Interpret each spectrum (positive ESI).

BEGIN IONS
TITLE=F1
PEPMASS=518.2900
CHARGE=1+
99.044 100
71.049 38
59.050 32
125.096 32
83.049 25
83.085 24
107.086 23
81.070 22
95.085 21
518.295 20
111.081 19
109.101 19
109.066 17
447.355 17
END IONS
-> Fragments with one fitting formula: 109.101 C8H13+, 83.085 C6H11+, 59.050 C3H7O+. Tentative formulas, best first: C32H40NO5+ 0.17. RT 253 s.

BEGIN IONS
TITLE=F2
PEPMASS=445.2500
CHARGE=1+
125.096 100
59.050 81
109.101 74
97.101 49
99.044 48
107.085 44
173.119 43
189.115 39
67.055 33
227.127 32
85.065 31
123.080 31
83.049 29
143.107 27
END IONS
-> Fragments with one fitting formula: 97.101 C7H13+, 67.055 C5H7+, 59.050 C3H7O+. RT 222 s.

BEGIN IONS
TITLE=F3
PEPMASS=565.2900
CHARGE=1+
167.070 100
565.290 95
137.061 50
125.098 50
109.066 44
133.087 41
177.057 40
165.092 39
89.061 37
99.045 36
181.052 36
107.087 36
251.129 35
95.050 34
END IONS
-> Fragments with one fitting formula: 109.066 C7H9O+, 107.087 C8H11+, 89.061 C4H9O2+. RT 210 s.

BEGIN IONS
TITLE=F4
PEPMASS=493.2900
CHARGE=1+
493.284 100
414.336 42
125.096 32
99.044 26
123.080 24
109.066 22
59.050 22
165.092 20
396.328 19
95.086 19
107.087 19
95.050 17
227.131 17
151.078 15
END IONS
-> Fragments with one fitting formula: 107.087 C8H11+, 95.086 C7H11+, 59.050 C3H7O+. RT 197 s.

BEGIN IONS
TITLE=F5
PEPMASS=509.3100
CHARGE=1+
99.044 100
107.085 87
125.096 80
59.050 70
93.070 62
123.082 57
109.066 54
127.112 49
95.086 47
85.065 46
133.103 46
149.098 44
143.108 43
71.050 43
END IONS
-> Fragments with one fitting formula: 143.108 C8H15O2+, 95.086 C7H11+, 59.050 C3H7O+. RT 252 s.

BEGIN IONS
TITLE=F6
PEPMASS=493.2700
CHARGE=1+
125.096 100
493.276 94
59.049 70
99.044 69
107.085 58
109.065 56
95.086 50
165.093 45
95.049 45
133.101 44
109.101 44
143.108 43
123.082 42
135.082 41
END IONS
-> Fragments with one fitting formula: 133.101 C10H13+, 59.049 C3H7O+. RT 238 s.

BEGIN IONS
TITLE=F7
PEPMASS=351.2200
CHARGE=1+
351.220 100 C20H31O5+ precursor
181.049 24 C9H9O4+
237.109 16
99.044 12 C5H7O2+
109.065 10 C7H9O+
123.080 9
293.177 9 C17H25O4+ (loss of C3H6O)
107.087 8 C8H11+
93.070 8 C7H9+
135.081 8 C9H11O+
125.096 8
95.049 7 C6H7O+
235.095 7 C13H15O4+
333.171 7
END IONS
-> Tentative composition C20H31O5+. This scan alone may not settle the call. RT 173 s.

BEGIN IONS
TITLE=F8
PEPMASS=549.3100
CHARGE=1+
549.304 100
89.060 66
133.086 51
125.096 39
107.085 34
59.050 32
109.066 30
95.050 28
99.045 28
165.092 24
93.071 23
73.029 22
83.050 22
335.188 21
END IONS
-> Fragments with one fitting formula: 93.071 C7H9+, 89.060 C4H9O2+, 73.029 C3H5O2+, 59.050 C3H7O+. RT 220 s.

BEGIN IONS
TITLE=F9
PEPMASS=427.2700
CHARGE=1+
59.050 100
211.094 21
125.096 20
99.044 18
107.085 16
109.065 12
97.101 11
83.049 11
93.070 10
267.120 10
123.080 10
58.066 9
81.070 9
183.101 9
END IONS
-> Fragments with one fitting formula: 97.101 C7H13+, 59.050 C3H7O+, 58.066 C3H8N+. RT 221 s.

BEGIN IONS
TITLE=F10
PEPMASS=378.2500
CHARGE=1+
59.050 100 C3H7O+
107.049 15 C7H7O+
83.049 8 C5H7O+
181.050 7 C9H9O4+
99.044 7 C5H7O2+
101.060 6 C5H9O2+
125.096 6
173.060 6 C11H9O2+
209.117 6
107.085 5 C8H11+
109.065 5 C7H9O+
187.112 5 C13H15O+
95.085 5 C7H11+
361.186 5
END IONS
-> Tentative composition C18H36NO7+. RT 190 s.

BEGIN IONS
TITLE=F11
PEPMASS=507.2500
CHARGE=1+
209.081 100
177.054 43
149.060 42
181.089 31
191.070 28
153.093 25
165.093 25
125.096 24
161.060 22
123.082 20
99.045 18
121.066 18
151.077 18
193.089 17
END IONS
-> Unknown. RT 196 s.

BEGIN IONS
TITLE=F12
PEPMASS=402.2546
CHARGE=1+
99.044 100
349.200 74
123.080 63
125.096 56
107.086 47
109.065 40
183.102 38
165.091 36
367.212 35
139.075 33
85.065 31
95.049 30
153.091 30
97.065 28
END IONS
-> Unassigned. RT 189 s.

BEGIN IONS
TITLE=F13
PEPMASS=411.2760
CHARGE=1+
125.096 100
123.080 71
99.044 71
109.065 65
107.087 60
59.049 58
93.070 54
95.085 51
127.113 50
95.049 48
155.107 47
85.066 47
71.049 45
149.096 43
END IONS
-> Fragments with one fitting formula: 127.113 C8H15O+, 107.087 C8H11+, 59.049 C3H7O+. Tentative formulas, best first: C23H39O6+ 0.24. RT 198 s.

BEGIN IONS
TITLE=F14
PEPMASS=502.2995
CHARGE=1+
99.044 100 C5H7O2+
59.049 46 C3H7O+
125.098 42
107.086 35 C8H11+
95.085 33 C7H11+
71.049 32 C4H7O+
123.082 30
109.065 29 C7H9O+
93.070 28 C7H9+
141.091 27 C8H13O2+
81.070 26 C6H9+
99.080 23 C6H11O+
149.096 23 C10H13O+
183.102 22 C10H15O3+
END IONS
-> Tentative composition C25H44NO9+. This ion alone may not settle the call. RT 236 s.

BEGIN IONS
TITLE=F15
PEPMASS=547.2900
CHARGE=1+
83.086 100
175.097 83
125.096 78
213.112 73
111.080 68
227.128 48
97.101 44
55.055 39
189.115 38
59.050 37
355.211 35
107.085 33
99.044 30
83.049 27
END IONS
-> Fragments with one fitting formula: 97.101 C7H13+, 83.086 C6H11+, 59.050 C3H7O+, 55.055 C4H7+. Tentative formulas, best first: C30H43O9+ 0.19. RT 260 s.

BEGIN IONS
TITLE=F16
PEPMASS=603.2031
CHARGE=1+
181.049 100 C9H9O4+
107.049 27 C7H7O+
133.065 21 C9H9O+
127.039 15 C6H7O3+
207.065 11 C11H11O4+
182.053 11
295.151 10 C23H19+
208.076 10
165.054 9 C9H9O3+
167.071 9 C9H11O3+
137.061 8
85.029 8 C4H5O2+
145.051 8
225.079 8
END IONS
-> Likely formula C30H34O13 ([M+H]+, ion C30H35O13+). RT 179 s.

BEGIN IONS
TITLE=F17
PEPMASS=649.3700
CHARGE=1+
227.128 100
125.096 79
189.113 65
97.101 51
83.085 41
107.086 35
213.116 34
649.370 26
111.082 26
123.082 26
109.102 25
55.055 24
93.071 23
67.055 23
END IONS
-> Fragments with one fitting formula: 111.082 C7H11O+, 109.102 C8H13+, 107.086 C8H11+, 97.101 C7H13+, 93.071 C7H9+, 83.085 C6H11+, 67.055 C5H7+, 55.055 C4H7+. RT 261 s.

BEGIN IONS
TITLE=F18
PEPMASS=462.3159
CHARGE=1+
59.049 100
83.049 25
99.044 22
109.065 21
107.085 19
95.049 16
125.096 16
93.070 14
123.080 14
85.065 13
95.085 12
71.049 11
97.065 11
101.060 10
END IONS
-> Fragments with one fitting formula: 59.049 C3H7O+. RT 216 s.

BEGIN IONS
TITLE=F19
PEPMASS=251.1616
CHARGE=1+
251.161 100 C15H23O3+ precursor
109.065 7 C7H9O+
121.066 7 C8H9O+
99.044 6 C5H7O2+
95.085 6 C7H11+
133.101 5 C10H13+
217.125 5
93.070 5 C7H9+
81.071 4 C6H9+
123.080 4
107.085 4 C8H11+
119.086 4 C9H11+
204.177 4
95.050 4 C6H7O+
END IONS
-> Tentative composition C15H23O3+. RT 174 s.

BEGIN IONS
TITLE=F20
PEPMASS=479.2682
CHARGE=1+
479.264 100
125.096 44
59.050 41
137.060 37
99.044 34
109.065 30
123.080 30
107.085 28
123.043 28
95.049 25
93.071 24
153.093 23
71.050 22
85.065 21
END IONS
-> Fragments with one fitting formula: 93.071 C7H9+, 59.050 C3H7O+. RT 210 s.

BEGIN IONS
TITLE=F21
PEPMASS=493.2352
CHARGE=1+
249.109 100 C12H18NaO4+
125.096 37
305.136 29
99.044 23 C5H7O2+
107.086 17 C8H11+
149.096 16 C10H13O+
109.065 16 C7H9O+
109.101 16 C8H13+
95.086 14 C7H11+
250.117 14
93.071 14 C7H9+
123.082 13
81.071 12 C6H9+
119.087 12 C9H11+
END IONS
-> Likely formula C24H38O9 ([M+Na]+, ion C24H38NaO9+). RT 257 s.

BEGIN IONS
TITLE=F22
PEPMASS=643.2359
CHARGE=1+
181.050 100 C9H9O4+
191.070 96 C11H11O3+
167.070 73 C9H11O3+
263.091 14 C14H15O5+
233.081 13 C13H13O4+
417.153 12 C22H25O8+
173.060 12 C11H9O2+
182.053 11
137.061 10
109.066 10 C7H9O+
225.079 10
161.062 10
131.051 9
168.075 9
END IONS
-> Likely formula C33H38O13 ([M+H]+, ion C33H39O13+). Likely class: Furanoid lignans. This scan alone may not settle the call. RT 226 s.

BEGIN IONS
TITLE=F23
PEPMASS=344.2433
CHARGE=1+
223.132 100
309.205 75 C18H29O4+ (loss of H2O + NH3)
205.122 60
99.044 53 C5H7O2+
291.194 47 C18H27O3+ (loss of 2 H2O + NH3)
127.112 29 C8H15O+
163.111 22 C11H15O+
155.106 20 C9H15O2+
310.214 18
109.065 18 C7H9O+
125.096 15
224.136 15
71.049 15 C4H7O+
81.070 14 C6H9+
END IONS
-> Likely formula C18H30O5 ([M+NH4]+, ion C18H34NO5+). This scan alone may not settle the call. RT 218 s.

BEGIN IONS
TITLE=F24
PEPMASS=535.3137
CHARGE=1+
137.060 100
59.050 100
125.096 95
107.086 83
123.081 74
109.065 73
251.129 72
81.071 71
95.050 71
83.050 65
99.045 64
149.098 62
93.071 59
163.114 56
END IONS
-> Fragments with one fitting formula: 93.071 C7H9+, 81.071 C6H9+, 59.050 C3H7O+. RT 222 s.

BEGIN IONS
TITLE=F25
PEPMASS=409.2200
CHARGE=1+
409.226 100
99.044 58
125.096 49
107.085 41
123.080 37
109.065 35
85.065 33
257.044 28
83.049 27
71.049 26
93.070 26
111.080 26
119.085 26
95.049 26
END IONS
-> Tentative formulas, best first: C22H33O7+ 0.24. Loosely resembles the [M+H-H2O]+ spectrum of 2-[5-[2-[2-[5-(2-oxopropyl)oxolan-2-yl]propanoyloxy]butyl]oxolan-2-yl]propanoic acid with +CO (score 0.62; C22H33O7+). RT 213 s.

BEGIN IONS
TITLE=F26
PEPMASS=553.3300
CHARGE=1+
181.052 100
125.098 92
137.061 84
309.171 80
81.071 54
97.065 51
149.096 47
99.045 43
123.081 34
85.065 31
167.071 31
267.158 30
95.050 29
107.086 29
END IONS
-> Fragments with one fitting formula: 107.086 C8H11+, 81.071 C6H9+. RT 195 s.

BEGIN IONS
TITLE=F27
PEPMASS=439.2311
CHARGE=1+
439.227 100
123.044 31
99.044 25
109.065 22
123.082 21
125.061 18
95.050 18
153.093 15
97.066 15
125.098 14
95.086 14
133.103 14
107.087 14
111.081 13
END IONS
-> Fragments with one fitting formula: 125.061 C7H9O2+, 107.087 C8H11+, 95.086 C7H11+. RT 172 s.

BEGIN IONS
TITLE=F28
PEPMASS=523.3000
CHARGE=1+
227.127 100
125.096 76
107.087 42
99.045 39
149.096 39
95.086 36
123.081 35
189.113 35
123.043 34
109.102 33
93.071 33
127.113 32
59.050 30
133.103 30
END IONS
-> Fragments with one fitting formula: 127.113 C8H15O+, 109.102 C8H13+, 107.087 C8H11+, 93.071 C7H9+, 59.050 C3H7O+. RT 225 s.

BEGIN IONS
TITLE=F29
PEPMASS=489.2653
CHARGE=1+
227.127 100 C12H19O4+
125.096 65
245.138 54 C12H21O5+
107.086 37 C8H11+
99.044 34 C5H7O2+
121.103 30 C9H13+
189.115 27
59.049 25 C3H7O+
163.111 25 C11H15O+
81.070 24 C6H9+
111.080 23 C7H11O+
93.070 23 C7H9+
95.085 22 C7H11+
83.049 21 C5H7O+
END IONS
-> Tentative composition C24H41O10+. This ion alone may not settle the call. RT 237 s.

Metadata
Organism: Homo sapiens
Mass spectrometer: Q Exactive
Preparation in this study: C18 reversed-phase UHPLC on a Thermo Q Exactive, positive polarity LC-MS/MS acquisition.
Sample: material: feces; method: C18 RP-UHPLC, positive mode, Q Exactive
Project: ONR HumanStudy
